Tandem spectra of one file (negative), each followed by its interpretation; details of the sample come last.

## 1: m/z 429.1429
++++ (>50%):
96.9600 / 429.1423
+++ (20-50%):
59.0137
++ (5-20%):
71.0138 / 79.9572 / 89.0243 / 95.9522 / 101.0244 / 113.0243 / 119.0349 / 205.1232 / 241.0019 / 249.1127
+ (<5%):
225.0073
Tentative formulas, best first: C16H29O11S- (score 0.17, explains 85%). Low-mass fragments fit 113.0243 C5H5O3-, 101.0244 C4H5O3-, 89.0243 C3H5O3-, 71.0138 C3H3O2-, 59.0137 C2H3O2-. Collision energy 27.5.

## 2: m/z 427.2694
++++ (>50%):
59.0137 [C2H3O2-]
++ (5-20%):
275.2011
+ (<5%):
61.9883 / 171.1026 / 293.2127
Ion formula probably C23H39O7-. Confidence 0.67. Collision energy 27.5.

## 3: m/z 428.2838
++++ (>50%):
428.2833 [C23H42NO4S- (precursor)]
+++ (20-50%):
320.2955 [C21H38NO- (loss of C2H4O3S)]
++ (5-20%):
61.9882 / 72.0090 [C2H2NO2-] / 86.0070 [C3H4NS-] / 164.0388 [C5H10NO3S-] / 306.2805 [C20H36NO- (loss of C3H6O3S)]
+ (<5%):
59.0137 [C2H3O2-] / 63.9623 / 70.0307 [C3H4NO-] / 74.0246 [C2H4NO2-] / 79.9573 / 280.2354 / 364.2854 [C22H38NO3- (loss of CH4OS)]
Ion formula probably C23H42NO4S-. Confidence 0.88. Collision energy 27.5.

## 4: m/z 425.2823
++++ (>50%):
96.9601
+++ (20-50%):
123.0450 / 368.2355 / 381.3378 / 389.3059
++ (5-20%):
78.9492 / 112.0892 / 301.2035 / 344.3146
Losses from the precursor: HCl to 389.3059. Low-mass fragments fit 123.0450 C7H7O2-. Collision energy 27.5.

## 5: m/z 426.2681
++++ (>50%):
426.2679 [C23H40NO4S- (precursor)]
+++ (20-50%):
318.2797
++ (5-20%):
72.0090 [C2H2NO2-] / 74.0246 [C2H4NO2-] / 79.9573 / 86.0070 [C3H4NS-] / 164.0386 [C5H10NO3S-] / 304.2639 / 362.2690
+ (<5%):
63.9623 / 76.9702 [CHO2S-] / 77.0066 [C2H5OS-] / 319.2827 / 411.2427
Ion formula probably C23H40NO4S-. Confidence 0.51. Collision energy 27.5.

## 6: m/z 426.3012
++++ (>50%):
164.0715 [C9H10NO2-] / 426.3010 [C27H40NO3- (precursor)]
+++ (20-50%):
147.0452 [C9H7O2-]
++ (5-20%):
72.0090 [C2H2NO2-]
+ (<5%):
58.0296 [C2H4NO-] / 59.0137 / 61.9882 / 91.0553 / 165.0745 / 278.2486 / 290.2487
Tentatively the lipid FA 18:2 amide of phenylalanine (C27H41NO3, [M-H]-). Confidence 0.59. Collision energy 27.5.

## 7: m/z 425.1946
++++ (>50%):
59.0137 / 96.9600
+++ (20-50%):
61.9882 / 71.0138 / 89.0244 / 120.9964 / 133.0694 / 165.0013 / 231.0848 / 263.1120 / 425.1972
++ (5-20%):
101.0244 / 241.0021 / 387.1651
Low-mass fragments fit 101.0244 C4H5O3-, 89.0244 C3H5O3-, 71.0138 C3H3O2-, 59.0137 C2H3O2-. Collision energy 27.5.

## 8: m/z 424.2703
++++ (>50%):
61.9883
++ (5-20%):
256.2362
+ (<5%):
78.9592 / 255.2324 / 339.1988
Ion formula probably C23H38NO6-. Confidence 0.83. Collision energy 27.5.

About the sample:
Organism listed for the study: Bassia scoparia
Mass spectrometer: Q Exactive
Study: Reference metabolome of Bassia scoparia, several tissues, redundant spectra removed
